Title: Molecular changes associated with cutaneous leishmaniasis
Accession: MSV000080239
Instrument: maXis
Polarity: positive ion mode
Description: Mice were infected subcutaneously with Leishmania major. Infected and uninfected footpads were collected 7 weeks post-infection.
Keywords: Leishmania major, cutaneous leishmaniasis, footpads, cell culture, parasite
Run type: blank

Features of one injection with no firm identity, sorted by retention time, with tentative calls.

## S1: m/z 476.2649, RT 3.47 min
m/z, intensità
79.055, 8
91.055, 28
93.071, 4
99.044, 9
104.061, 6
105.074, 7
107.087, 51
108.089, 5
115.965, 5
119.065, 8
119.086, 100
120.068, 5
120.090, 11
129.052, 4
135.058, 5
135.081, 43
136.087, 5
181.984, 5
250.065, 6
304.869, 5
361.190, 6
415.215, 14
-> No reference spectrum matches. Formula: undetermined. By mass alone: 107.087 C8H11+, 79.055 C6H7+.

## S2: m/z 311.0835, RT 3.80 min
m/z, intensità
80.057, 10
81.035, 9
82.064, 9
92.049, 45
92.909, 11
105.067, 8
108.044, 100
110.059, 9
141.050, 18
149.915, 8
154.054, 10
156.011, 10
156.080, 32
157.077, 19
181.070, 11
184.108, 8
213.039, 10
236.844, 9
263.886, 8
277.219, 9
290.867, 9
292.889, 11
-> Main product ions: 156.080 C11H10N+, 108.044 C6H6NO+, 92.049 C6H6N+. Tentatively Sulfadimethoxine, COc1cc(NS(=O)(=O)c2ccc(N)cc2)nc(OC)n1 or a related isomer (C12H14N4O4S, [M+H]+). Class: Benzene and substituted derivatives. Estimated probability 0.54.
Candidates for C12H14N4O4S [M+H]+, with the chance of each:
  Sulfadimethoxine, COc1cc(NS(=O)(=O)c2ccc(N)cc2)nc(OC)n1 0.35
  other 0.65

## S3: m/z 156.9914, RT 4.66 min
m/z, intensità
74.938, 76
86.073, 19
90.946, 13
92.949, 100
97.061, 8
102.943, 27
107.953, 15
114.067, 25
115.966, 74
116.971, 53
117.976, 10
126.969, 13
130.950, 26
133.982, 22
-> Reads as inorganic or metal-containing ion. Estimated probability 0.80.

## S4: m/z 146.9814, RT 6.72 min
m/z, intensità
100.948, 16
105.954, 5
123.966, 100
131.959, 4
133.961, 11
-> Reads as inorganic or metal-containing ion. A better scan would help confirm this. Estimated probability 0.74.

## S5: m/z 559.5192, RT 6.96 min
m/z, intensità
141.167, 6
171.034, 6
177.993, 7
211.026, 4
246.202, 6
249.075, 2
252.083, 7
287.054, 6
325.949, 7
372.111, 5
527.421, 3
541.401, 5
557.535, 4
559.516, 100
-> Tentative composition C34H68N2NaO2+. Another ion of the same compound would help confirm this.
